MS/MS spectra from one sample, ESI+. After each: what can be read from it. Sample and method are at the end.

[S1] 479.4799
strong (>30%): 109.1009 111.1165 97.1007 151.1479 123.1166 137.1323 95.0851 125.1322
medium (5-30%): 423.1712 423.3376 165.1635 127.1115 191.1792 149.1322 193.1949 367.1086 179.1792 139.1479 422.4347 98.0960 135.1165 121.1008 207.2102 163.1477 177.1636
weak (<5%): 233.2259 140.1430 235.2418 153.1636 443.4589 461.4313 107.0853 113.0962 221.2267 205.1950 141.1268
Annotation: Low-mass fragments fit 165.1635 C12H21+, 163.1477 C12H19+, 151.1479 C11H19+, 149.1322 C11H17+, 139.1479 C10H19+, 137.1323 C10H17+, 135.1165 C10H15+, 127.1115 C8H15O+, 125.1322 C9H17+, 123.1166 C9H15+, 121.1008 C9H13+, 111.1165 C8H15+, 109.1009 C8H13+, 98.0960 C6H12N+, 97.1007 C7H13+, 95.0851 C7H11+. Retention 3004 s.

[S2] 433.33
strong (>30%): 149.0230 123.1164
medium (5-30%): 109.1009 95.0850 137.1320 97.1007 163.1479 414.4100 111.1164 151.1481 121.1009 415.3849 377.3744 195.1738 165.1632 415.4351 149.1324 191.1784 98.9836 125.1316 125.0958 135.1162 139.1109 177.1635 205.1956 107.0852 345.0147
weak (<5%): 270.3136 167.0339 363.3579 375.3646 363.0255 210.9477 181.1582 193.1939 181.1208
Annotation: Low-mass fragments fit 165.1632 C12H21+, 163.1479 C12H19+, 151.1481 C11H19+, 149.1324 C11H17+, 137.1320 C10H17+, 135.1162 C10H15+, 125.1316 C9H17+, 125.0958 C8H13O+, 123.1164 C9H15+, 121.1009 C9H13+, 111.1164 C8H15+, 109.1009 C8H13+, 107.0852 C8H11+, 97.1007 C7H13+, 95.0850 C7H11+. Retention 3132 s.

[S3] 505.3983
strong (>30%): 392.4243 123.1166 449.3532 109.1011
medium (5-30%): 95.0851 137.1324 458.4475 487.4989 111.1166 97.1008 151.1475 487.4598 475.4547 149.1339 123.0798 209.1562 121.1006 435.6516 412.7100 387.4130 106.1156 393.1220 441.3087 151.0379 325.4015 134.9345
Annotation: Low-mass fragments fit 151.1475 C11H19+, 137.1324 C10H17+, 123.1166 C9H15+, 121.1006 C9H13+, 111.1166 C8H15+, 109.1011 C8H13+, 97.1008 C7H13+, 95.0851 C7H11+. Retention 3170 s.

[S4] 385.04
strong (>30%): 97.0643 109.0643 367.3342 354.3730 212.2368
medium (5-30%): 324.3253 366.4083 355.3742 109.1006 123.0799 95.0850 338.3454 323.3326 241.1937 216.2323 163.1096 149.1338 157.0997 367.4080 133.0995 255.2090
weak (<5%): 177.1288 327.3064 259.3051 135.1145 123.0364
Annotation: Low-mass fragments fit 123.0799 C8H11O+, 109.1006 C8H13+, 109.0643 C7H9O+, 97.0643 C6H9O+, 95.0850 C7H11+. Retention 3092 s.

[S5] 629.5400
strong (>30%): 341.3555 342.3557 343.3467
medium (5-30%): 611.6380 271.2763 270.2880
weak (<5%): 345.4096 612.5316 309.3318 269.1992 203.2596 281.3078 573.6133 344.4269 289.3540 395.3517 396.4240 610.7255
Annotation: Best ion formula, uncertain: C41H71O4+. What was isolated is the M+2 isotope of that ion. Retention 3108 s.

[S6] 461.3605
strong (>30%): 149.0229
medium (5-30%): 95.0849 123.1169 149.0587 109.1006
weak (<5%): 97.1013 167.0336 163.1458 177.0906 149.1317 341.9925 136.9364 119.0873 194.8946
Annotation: Low-mass fragments fit 123.1169 C9H15+, 109.1006 C8H13+, 95.0849 C7H11+. Retention 3122 s.

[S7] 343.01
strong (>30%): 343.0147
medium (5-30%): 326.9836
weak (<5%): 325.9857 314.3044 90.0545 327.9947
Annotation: Likely inorganic or metal-containing ion. Estimated probability 0.80. Retention 3026 s.

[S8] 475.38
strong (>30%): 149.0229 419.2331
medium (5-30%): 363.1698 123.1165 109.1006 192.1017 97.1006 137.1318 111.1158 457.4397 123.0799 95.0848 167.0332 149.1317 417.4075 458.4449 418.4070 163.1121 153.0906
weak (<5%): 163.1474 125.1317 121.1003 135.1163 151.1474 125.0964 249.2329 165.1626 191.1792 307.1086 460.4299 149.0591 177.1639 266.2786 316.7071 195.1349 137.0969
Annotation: Low-mass fragments fit 149.1317 C11H17+, 137.1318 C10H17+, 123.1165 C9H15+, 123.0799 C8H11O+, 111.1158 C8H15+, 109.1006 C8H13+, 97.1006 C7H13+, 95.0848 C7H11+. Retention 3114 s.

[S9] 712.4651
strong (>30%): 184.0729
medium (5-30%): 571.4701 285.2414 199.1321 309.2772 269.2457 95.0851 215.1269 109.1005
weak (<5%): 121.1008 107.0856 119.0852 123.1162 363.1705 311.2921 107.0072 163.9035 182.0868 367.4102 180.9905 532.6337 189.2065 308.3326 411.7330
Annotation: Low-mass fragments fit 109.1005 C8H13+, 95.0851 C7H11+. Retention 3019 s.

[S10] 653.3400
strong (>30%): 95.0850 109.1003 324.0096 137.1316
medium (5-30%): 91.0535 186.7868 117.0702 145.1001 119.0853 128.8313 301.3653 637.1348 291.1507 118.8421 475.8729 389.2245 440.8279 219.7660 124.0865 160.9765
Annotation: Low-mass fragments fit 145.1001 C11H13+, 137.1316 C10H17+, 124.0865 C6H10N3+, 119.0853 C9H11+, 117.0702 C9H9+, 109.1003 C8H13+, 95.0850 C7H11+, 91.0535 C7H7+. Possible markers: 91.0535 (benzyl or tropylium). Retention 3171 s.

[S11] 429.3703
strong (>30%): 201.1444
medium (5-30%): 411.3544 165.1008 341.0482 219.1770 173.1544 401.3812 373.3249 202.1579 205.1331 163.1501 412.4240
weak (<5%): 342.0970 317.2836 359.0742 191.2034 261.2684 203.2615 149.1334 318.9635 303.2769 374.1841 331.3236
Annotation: Likely siloxane background ion. This scan alone may not settle the call. Estimated probability 0.93. Retention 2967 s.

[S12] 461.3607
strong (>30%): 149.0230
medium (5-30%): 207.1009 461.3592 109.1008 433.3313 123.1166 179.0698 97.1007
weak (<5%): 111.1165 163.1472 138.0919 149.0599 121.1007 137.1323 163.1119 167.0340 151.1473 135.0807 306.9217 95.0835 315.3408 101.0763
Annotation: Low-mass fragments fit 123.1166 C9H15+, 109.1008 C8H13+, 97.1007 C7H13+. Retention 3188 s.

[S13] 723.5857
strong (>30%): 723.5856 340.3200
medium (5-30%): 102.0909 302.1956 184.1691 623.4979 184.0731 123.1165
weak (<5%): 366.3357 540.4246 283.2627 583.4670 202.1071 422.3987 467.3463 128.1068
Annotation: Low-mass fragments fit 123.1165 C9H15+, 102.0909 C5H12NO+. Retention 3141 s.

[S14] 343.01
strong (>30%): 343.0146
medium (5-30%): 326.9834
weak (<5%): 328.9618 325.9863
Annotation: Likely inorganic or metal-containing ion. Estimated probability 0.80. Retention 3089 s.

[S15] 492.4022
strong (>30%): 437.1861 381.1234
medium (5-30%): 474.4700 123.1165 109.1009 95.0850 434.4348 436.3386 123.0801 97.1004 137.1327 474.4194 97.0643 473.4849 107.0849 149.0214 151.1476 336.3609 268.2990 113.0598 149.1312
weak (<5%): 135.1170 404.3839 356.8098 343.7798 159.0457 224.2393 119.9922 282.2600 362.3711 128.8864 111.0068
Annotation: Low-mass fragments fit 151.1476 C11H19+, 137.1327 C10H17+, 123.1165 C9H15+, 123.0801 C8H11O+, 113.0598 C6H9O2+, 109.1009 C8H13+, 107.0849 C8H11+, 97.1004 C7H13+, 97.0643 C6H9O+, 95.0850 C7H11+. Retention 3009 s.

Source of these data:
Species: Homo sapiens
Mass spectrometer: LTQ Orbitrap Velos
Extract: MPLEx chloroform phase (lipids)
Material: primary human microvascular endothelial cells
Treatment: mock infection
Method: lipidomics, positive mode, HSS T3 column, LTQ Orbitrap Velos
Time: 48 h
Data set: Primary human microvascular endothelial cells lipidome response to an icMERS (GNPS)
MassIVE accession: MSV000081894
